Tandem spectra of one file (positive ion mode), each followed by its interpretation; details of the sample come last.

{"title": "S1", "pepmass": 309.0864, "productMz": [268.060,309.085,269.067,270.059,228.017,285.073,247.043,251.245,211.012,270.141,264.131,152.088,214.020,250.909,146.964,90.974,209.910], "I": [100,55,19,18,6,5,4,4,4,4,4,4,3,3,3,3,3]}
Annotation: Ion formula probably C17H13N2O4+. Eluted at 9.9 min.
Fragment ions: 309.085: C17H13N2O4+ (precursor) | 268.060: C15H10NO4+

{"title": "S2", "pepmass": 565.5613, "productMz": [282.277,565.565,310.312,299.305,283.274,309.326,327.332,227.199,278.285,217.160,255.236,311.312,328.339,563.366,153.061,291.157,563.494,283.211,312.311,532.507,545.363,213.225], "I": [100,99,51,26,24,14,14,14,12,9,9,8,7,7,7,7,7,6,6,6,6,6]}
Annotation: [M+H]+ of C36H72N2O2; a weak lead is N-[2-(hexadecanoylamino)ethyl]octadecanamide, CCCCCCCCCCCCCCCCCC(=O)NCCNC(=O)CCCCCCCCCCCCCCC or something close to it. This scan alone may not settle the call. Eluted at 9.7 min.
Possible structures for C36H72N2O2 [M+H]+ (probability): N-[2-(hexadecanoylamino)ethyl]octadecanamide, CCCCCCCCCCCCCCCCCC(=O)NCCNC(=O)CCCCCCCCCCCCCCC, p=0.65 | other, p=0.35
Fragment ions: 565.565: C36H73N2O2+ (precursor) | 310.312: C20H40NO+ | 309.326: C20H41N2+ | 299.305: C18H39N2O+ | 283.274: C17H35N2O+ | 282.277: C18H36NO+ | 278.285: C19H36N+ | 227.199: C14H27O2+ | 217.160: C15H21O+

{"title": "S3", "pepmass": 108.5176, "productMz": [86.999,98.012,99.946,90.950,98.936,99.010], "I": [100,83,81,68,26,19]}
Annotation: Reads as inorganic or metal-containing ion. This scan alone may not settle the call. Eluted at 10.0 min.

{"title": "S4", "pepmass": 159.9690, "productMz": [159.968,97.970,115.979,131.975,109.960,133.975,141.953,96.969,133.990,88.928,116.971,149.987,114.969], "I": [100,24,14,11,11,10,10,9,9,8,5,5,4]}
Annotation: Ion formula probably C4H2NO4S+. This scan alone may not settle the call. Eluted at 10.0 min.

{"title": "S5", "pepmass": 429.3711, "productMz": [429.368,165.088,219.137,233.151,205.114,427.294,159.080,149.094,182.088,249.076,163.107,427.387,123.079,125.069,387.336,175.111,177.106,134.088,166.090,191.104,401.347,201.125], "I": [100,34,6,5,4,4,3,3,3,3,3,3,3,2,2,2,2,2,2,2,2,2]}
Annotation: Ion formula probably C29H49O2+. Eluted at 9.8 min.

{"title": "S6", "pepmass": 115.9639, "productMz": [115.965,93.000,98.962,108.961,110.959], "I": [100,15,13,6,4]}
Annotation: Reads as inorganic or metal-containing ion. This scan alone may not settle the call. Eluted at 10.0 min.

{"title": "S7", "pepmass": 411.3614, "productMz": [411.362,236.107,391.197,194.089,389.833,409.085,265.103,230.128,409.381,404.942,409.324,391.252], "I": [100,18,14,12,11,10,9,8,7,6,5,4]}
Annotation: Ion formula probably C29H47O+. This scan alone may not settle the call. Eluted at 9.8 min.

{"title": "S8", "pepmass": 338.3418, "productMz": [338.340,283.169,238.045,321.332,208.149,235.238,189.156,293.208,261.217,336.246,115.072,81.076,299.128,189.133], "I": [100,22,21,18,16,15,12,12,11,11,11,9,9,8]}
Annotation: Ion formula probably C22H44NO+. This scan alone may not settle the call. Eluted at 9.8 min.

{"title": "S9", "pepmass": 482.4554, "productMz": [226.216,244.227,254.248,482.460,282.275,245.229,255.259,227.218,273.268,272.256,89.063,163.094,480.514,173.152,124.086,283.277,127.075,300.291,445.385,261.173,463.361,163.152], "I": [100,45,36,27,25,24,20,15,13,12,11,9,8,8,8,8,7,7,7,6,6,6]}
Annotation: Ion C30H60NO3+, likely [M+H]+ of C30H59NO3; structure open. Likely class: Fatty Acyls. This scan alone may not settle the call. Eluted at 9.7 min.
Fragment ions: 482.460: C30H60NO3+ (precursor) | 300.291: C18H38NO2+ | 272.256: C16H34NO2+ | 254.248: C16H32NO+ | 244.227: C14H30NO2+ | 226.216: C14H28NO+ | 127.075: C7H11O2+

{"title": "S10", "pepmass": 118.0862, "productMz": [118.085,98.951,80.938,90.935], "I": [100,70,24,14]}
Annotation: Ion formula probably C5H12NO2+. Eluted at 9.9 min.

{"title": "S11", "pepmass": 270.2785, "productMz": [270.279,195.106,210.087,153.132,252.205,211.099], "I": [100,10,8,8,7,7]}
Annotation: Ion formula probably C17H36NO+. Eluted at 9.8 min.

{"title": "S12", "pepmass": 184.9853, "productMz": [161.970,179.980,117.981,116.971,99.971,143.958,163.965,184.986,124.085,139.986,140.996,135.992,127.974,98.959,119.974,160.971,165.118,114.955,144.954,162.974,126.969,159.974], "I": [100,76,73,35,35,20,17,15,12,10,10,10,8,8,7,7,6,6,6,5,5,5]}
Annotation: Reads as inorganic or metal-containing ion. Eluted at 10.0 min.

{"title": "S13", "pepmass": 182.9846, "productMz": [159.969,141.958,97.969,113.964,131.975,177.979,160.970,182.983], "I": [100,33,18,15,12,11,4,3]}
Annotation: Reads as inorganic or metal-containing ion. Eluted at 10.0 min.

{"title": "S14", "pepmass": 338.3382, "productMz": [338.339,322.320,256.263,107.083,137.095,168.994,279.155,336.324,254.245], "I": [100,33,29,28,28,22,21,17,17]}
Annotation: Ion formula probably C22H44NO+. This scan alone may not settle the call. Eluted at 9.8 min.

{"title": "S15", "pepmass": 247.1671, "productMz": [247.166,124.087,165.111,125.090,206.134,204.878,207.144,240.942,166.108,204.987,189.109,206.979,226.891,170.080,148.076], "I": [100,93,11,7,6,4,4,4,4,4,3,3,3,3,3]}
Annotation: Composition C12H19N6+; not identified further. This scan alone may not settle the call. Eluted at 10.0 min.
Fragment ions: 247.166: C12H19N6+ (precursor) | 166.108: C7H12N5+ | 124.087: C6H10N3+

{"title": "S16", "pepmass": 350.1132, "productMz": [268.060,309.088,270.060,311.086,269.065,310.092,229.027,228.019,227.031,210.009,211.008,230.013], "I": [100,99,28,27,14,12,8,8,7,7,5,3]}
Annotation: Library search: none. No formula scored well. Eluted at 9.9 min.

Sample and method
Organism: Homo sapiens
MS platform: maXis
Preparation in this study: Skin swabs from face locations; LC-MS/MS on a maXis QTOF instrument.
Treatment: Colgate facial cleanser
Material: facial skin swab
Time: day 1, 24 hours after first use
Data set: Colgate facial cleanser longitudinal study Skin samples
Tags: Facial cleanser, skin, temporal
